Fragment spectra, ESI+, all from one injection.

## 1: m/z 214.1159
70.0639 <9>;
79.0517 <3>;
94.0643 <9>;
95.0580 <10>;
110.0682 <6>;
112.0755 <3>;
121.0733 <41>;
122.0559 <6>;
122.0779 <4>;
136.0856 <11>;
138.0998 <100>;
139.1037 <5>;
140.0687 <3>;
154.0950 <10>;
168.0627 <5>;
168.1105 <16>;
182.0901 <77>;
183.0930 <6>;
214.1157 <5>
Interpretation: Ion C9H16N3O3+, likely [M+H]+ of C9H15N3O3; structure open. RT 0.5 min.

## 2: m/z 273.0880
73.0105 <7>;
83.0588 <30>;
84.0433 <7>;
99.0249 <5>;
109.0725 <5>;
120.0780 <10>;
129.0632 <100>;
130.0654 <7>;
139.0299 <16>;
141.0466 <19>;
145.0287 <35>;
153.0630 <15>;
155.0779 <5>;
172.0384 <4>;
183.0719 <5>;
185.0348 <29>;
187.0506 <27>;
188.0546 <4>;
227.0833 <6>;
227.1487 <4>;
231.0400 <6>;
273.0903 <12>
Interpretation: Neutral losses: C5H8O4 to 141.0466. Fragments with one fitting formula: 84.0433 C4H6NO+. Formula: undetermined. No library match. RT 0.5 min.

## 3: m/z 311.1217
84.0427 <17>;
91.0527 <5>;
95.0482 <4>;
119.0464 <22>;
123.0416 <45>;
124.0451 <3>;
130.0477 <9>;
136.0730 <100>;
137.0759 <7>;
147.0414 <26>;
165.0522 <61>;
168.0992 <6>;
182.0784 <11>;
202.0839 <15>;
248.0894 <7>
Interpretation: Best ion formula, uncertain: C14H19N2O6+. This ion alone may not settle the call. RT 0.6 min.

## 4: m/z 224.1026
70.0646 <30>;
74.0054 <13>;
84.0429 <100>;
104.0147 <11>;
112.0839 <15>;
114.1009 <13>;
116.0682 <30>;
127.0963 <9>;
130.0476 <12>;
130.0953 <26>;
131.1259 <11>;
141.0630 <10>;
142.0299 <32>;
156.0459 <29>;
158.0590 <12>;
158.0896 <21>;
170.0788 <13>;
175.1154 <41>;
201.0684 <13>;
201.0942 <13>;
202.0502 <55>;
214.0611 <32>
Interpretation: Fragments with one fitting formula: 70.0646 C4H8N+. Commonly read as 70.0646 (proline immonium), though other structures fit. Formula: undetermined. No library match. RT 0.6 min.

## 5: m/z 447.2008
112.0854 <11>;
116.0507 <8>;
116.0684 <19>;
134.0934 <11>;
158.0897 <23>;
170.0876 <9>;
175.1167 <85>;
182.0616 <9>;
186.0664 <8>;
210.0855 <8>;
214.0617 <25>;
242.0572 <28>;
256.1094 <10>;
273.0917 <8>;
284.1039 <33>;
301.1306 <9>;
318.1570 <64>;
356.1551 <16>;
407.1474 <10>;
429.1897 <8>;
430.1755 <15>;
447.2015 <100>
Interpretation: Neutral losses: NH3 to 430.1755. Formula: undetermined. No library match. RT 0.6 min.

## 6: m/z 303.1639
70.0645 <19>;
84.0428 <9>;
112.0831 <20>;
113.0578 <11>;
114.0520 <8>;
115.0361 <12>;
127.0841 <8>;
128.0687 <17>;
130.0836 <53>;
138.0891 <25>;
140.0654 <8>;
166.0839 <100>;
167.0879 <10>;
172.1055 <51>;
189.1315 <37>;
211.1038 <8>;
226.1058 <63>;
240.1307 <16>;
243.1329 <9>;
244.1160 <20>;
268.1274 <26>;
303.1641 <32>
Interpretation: Best ion formula, uncertain: C12H23N4O5+. RT 0.7 min.
Annotated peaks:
  m/z 70.0645 C4H8N+
  m/z 138.0891 C6H10N4+•
  m/z 211.1038 C5H15N4O5+
  m/z 243.1329 C11H19N2O4+
  m/z 268.1274 C12H18N3O4+
  m/z 303.1641 C12H23N4O5+ precursor

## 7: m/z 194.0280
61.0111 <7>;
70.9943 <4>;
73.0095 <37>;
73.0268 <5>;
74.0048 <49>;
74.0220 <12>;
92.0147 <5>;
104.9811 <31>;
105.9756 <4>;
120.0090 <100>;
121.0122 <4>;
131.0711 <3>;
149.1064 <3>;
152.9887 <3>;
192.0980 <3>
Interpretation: Best ion formula, uncertain: C6H12NO2S2+. The call may need more than this one scan. Some main peaks are unassigned, so the spectrum may be mixed. RT 0.7 min.

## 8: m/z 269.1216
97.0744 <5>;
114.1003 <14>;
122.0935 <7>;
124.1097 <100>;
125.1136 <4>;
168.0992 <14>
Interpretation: Best ion formula, uncertain: C11H17N4O4+. A better scan would help confirm this. Some main peaks are unassigned, so the spectrum may be mixed. RT 0.7 min.

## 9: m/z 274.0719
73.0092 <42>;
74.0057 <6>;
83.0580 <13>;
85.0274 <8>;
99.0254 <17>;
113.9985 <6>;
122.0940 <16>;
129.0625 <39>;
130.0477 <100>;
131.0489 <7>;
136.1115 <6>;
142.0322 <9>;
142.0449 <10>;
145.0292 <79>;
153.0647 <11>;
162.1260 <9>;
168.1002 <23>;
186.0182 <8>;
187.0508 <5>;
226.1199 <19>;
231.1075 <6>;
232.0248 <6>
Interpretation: Fragments with one fitting formula: 136.1115 C9H14N+, 85.0274 C4H5O2+. Formula: undetermined. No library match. RT 0.8 min.

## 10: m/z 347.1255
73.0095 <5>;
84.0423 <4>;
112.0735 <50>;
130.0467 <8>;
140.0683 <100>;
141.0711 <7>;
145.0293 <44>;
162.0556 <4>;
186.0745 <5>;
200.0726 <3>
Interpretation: Ion C14H23N2O6S+, likely [M+H]+ of C14H22N2O6S; structure open. Some main peaks are unassigned, so the spectrum may be mixed. RT 1.2 min.

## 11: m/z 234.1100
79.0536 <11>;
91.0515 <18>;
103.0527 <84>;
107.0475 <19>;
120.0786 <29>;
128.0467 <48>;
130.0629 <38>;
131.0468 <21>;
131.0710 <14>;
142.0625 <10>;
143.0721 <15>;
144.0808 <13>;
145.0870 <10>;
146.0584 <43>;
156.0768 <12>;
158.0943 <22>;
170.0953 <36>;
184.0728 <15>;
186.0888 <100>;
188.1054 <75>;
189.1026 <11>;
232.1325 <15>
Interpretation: Best ion formula, uncertain: C13H16NO3+. Some main peaks are unassigned, so the spectrum may be mixed. RT 1.5 min.

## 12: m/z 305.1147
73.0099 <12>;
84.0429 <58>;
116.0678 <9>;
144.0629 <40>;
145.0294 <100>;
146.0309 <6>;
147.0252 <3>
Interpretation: Ion C12H21N2O5S+, likely [M+H]+ of C12H20N2O5S; structure open. RT 1.5 min.

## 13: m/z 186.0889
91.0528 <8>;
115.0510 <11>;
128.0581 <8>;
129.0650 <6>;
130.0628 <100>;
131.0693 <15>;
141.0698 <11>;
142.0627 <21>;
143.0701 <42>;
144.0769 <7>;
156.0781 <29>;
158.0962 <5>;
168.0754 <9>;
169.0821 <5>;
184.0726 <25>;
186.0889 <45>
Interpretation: Ion formula C12H12NO+; adduct and structure open. Possibly formed in the source. Some main peaks are unassigned, so the spectrum may be mixed. RT 1.5 min.

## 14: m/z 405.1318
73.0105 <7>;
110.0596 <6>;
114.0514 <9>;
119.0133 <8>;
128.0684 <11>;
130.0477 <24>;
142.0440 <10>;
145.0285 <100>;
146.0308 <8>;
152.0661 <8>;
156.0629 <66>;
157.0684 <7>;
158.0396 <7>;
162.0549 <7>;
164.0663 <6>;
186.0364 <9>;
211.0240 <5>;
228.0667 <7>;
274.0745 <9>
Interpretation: Formula: undetermined. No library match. RT 1.6 min.

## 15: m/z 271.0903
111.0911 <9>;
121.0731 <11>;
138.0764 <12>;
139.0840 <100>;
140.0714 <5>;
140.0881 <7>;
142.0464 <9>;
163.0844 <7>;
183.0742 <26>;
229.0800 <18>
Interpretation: Neutral losses: C2H2O to 229.0800. Fragments with one fitting formula: 111.0911 C6H11N2+. Formula: undetermined. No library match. RT 1.6 min.

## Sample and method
Source given for the study: food metagenome
Acquired on: maXis
Study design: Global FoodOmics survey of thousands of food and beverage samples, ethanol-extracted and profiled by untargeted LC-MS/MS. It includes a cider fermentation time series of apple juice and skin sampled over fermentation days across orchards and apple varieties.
Sample metadata: extract: ethanol-water; method: C18 reverse phase, positive ESI, maXis Impact HD; material: food
Study: GFOP - Food - Plate1-26;28
Keywords: Food, Global FoodOmics, GFOP, Beverage
Accession: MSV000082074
